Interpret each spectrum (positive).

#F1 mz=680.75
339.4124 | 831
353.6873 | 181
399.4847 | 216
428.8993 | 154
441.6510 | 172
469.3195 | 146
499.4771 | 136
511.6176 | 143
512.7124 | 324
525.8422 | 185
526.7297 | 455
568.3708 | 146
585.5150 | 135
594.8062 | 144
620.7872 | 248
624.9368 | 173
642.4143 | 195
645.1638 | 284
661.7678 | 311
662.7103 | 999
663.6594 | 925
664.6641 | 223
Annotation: Likely inorganic or metal-containing ion. Retention time: 76.3 min.

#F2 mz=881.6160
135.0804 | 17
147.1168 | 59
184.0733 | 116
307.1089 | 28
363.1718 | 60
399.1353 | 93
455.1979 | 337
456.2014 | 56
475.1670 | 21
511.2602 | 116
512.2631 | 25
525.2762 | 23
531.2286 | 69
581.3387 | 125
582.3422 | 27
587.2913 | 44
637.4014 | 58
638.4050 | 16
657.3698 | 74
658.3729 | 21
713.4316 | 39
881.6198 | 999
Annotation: Low-mass fragments fit 147.1168 C11H15+, 135.0804 C9H11O+. Retention time: 69.7 min.

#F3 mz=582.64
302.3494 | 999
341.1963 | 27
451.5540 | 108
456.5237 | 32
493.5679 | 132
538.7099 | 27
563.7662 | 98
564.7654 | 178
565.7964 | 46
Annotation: Likely inorganic or metal-containing ion. Retention time: 74.2 min.

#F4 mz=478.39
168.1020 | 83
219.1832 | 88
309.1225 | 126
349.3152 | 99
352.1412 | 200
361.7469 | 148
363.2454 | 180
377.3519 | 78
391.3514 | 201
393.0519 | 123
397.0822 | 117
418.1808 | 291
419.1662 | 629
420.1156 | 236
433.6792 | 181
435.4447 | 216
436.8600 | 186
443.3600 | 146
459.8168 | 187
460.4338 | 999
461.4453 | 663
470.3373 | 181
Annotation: Low-mass fragments fit 168.1020 C9H14NO2+. Retention time: 89.8 min.

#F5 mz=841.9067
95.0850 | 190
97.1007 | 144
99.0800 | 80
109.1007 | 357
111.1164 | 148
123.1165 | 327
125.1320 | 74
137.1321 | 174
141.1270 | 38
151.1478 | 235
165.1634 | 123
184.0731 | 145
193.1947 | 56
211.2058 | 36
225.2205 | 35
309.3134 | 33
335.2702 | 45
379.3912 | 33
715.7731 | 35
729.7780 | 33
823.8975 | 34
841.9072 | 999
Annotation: Low-mass fragments fit 165.1634 C12H21+, 151.1478 C11H19+, 141.1270 C9H17O+, 137.1321 C10H17+, 125.1320 C9H17+, 123.1165 C9H15+, 111.1164 C8H15+, 109.1007 C8H13+, 99.0800 C6H11O+, 97.1007 C7H13+, 95.0850 C7H11+. Retention time: 75.1 min.

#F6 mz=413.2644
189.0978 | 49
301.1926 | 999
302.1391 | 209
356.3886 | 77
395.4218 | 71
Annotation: Unknown. Retention time: 86.2 min.

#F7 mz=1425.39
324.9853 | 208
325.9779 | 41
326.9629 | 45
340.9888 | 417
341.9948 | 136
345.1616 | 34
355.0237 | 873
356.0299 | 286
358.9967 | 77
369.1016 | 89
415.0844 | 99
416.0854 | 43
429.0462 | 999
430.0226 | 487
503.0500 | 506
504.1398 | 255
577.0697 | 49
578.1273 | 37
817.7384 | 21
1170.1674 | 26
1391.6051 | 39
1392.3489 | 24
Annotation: Likely siloxane background ion. A better scan would help confirm this. Retention time: 71.7 min.

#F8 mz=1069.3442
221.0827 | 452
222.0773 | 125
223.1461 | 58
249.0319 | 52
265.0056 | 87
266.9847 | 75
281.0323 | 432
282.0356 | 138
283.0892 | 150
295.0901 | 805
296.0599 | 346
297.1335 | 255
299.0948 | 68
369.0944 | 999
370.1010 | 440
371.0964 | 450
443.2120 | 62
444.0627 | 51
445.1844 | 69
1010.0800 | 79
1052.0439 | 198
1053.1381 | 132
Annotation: Likely siloxane background ion. A better scan would help confirm this. Retention time: 69.8 min.

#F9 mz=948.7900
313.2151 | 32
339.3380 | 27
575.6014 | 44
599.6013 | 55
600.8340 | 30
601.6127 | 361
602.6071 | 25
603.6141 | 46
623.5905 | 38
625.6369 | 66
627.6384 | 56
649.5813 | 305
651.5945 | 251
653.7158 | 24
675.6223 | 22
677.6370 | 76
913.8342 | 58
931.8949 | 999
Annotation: Best ion formula, uncertain: C61H104NO6+. The selected precursor is its M+2 isotope peak. Retention time: 70.8 min.

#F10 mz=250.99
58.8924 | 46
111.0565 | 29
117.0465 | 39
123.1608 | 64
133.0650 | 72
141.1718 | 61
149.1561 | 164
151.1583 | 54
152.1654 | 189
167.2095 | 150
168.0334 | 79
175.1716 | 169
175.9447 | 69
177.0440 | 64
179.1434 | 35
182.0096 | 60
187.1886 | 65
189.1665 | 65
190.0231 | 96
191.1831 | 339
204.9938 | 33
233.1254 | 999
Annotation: Likely inorganic or metal-containing ion. A better scan would help confirm this. Retention time: 80.3 min.

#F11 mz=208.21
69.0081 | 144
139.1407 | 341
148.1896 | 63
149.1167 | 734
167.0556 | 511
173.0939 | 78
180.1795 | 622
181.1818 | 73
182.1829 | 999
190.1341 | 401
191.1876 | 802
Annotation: Unassigned. Retention time: 79.3 min.

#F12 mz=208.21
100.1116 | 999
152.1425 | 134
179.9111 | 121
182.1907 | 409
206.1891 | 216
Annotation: Not annotated. Retention time: 78.1 min.

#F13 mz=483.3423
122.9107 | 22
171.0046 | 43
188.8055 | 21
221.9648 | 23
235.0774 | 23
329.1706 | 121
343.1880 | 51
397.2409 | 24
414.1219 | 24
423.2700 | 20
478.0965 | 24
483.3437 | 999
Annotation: Unassigned. Retention time: 84.4 min.

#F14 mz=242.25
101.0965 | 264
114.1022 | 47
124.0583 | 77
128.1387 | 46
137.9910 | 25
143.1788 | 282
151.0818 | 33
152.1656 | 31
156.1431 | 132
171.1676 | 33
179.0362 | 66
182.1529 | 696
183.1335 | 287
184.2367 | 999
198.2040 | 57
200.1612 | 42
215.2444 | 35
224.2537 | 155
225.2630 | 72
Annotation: Low-mass fragments fit 101.0965 C6H13O+. Retention time: 81.5 min.

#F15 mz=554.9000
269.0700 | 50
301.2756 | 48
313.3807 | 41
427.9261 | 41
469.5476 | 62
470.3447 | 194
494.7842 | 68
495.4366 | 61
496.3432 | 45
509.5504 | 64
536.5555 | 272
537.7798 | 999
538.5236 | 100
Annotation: Likely inorganic or metal-containing ion. Retention time: 84.3 min.

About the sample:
Species: Homo sapiens
Instrument: LTQ Orbitrap Velos
Material: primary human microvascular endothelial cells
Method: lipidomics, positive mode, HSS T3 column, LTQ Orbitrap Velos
Extract: MPLEx chloroform phase (lipids)
Treatment: mock infection
Time: 36 h
Dataset: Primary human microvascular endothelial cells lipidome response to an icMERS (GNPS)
Keywords: omics, lipidomics, MERS-CoV
Repository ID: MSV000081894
